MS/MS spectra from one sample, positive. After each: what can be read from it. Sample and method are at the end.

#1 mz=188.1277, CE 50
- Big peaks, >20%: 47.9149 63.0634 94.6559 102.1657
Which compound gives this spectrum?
Tentative composition C9H18NO3+. This ion alone may not settle the call. Much of the strong signal is not assigned to this ion. RT = 110 s

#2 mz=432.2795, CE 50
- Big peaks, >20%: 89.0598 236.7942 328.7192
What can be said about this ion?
Tentative composition C18H42NO10+. This scan alone may not settle the call. Much of the strong signal is not assigned to this ion. RT = 110 s

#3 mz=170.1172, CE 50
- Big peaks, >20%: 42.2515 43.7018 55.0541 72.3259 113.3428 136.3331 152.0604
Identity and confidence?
Tentative composition C9H16NO2+. Much of the strong signal is not assigned to this ion. The spectrum may be mixed. RT = 110 s

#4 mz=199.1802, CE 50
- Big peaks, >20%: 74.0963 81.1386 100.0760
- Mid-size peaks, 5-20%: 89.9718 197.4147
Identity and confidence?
Likely formula C11H22N2O ([M+H]+, ion C11H23N2O+). (p = 0.91). RT = 110 s.
Assigned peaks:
- 74.0963 C4H12N+
- 100.0760 C5H10NO+
Candidates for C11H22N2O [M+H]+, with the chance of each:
- 3-cyclohexyl-1,1-diethylurea, CCN(CC)C(=O)NC1CCCCC1 0.37
- something else 0.63

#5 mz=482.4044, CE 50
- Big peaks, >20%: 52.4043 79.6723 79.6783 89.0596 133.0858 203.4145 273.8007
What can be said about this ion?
Composition C25H56NO7+; not identified further. This scan alone may not settle the call. Much of the strong signal is not assigned to this ion. RT = 110 s

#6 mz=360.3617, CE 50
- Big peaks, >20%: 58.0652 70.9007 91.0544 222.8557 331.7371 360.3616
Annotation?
Tentatively Cetalkonium, CCCCCCCCCCCCCCCC[N+](C)(C)Cc1ccccc1 or a related isomer (C25H46N, [M]+). Class: Benzene and substituted derivatives. (p = 0.61). RT = 111 s.
Assigned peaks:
- 58.0652 C3H8N+
- 91.0544 C7H7+
- 360.3616 C25H46N+ (precursor)
Candidates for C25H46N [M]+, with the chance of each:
- Cetalkonium, CCCCCCCCCCCCCCCC[N+](C)(C)Cc1ccccc1 0.61
- something else 0.39

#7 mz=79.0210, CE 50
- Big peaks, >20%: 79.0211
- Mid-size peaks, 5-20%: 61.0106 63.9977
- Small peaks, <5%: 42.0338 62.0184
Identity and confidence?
Likely Dimethyl sulfoxide, C[S+](C)[O-] (C2H6OS, [M+H]+). (p = 0.89). RT = 111 s.
Assigned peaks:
- 61.0106 C2H5S+
- 79.0211 C2H7OS+ (precursor)
Candidates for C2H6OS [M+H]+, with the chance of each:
- Dimethyl sulfoxide, C[S+](C)[O-] 0.89
- something else 0.11

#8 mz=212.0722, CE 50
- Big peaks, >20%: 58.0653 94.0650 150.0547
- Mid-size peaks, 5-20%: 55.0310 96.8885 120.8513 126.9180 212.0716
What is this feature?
Formula: undetermined. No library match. RT = 111 s

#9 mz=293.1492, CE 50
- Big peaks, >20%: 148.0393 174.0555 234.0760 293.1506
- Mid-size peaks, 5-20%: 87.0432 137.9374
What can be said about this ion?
Tentative composition C15H21N2O4+. (p = 0.88). RT = 111 s.
Assigned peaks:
- 87.0432 C4H7O2+
- 148.0393 C8H6NO2+
- 174.0555 C10H8NO2+
- 234.0760 C12H12NO4+
- 293.1506 C15H21N2O4+ (precursor)
Candidates, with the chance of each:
- C[N+](C)(C)CC(O)CC(=O)Oc1ccc2c(c1)CC(=O)N2 as [M]+ (in silico) 0.14
- CCCNC(c1ccc2[nH]c(=O)oc2c1)C1COCCO1 as [M+H]+ 0.04
- something else 0.82

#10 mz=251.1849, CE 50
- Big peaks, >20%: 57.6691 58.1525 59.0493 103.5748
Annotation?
Composition C12H27O5+; not identified further. This scan alone may not settle the call. Much of the strong signal is not assigned to this ion. RT = 111 s

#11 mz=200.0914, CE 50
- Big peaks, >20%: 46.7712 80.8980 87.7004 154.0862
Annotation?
Composition C9H14NO4+; not identified further. This scan alone may not settle the call. Much of the strong signal is not assigned to this ion. RT = 111 s

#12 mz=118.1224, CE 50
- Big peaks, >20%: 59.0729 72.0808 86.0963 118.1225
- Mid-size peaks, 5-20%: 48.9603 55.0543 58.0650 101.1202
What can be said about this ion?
Likely formula C6H15NO ([M+H]+, ion C6H16NO+). (p = 0.78) The spectrum may be mixed. RT = 111 s.
Assigned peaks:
- 55.0543 C4H7+
- 58.0650 C3H8N+
- 72.0808 C4H10N+
- 86.0963 C5H12N+
- 118.1225 C6H16NO+ (precursor)

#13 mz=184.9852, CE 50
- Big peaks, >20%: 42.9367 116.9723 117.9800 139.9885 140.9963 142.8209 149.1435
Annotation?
Likely inorganic or metal-containing ion. (p = 0.80). RT = 112 s

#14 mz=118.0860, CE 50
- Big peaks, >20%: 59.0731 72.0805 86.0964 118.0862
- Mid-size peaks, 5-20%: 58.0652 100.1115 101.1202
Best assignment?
Composition C5H12NO2+; not identified further. RT = 112 s

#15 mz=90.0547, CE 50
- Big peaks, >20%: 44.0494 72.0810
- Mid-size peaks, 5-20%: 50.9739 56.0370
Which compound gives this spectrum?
Likely formula C3H7NO2 ([M+H]+, ion C3H8NO2+). (p = 0.83). RT = 112 s.
Assigned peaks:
- 44.0494 C2H6N+
Candidates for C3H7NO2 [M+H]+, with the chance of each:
- Sarcosine, CNCC(=O)O 0.17
- beta-Alanine, NCCC(=O)O 0.03
- something else 0.80

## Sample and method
MS platform: Thermo Orbitrap Exploris 240
Sample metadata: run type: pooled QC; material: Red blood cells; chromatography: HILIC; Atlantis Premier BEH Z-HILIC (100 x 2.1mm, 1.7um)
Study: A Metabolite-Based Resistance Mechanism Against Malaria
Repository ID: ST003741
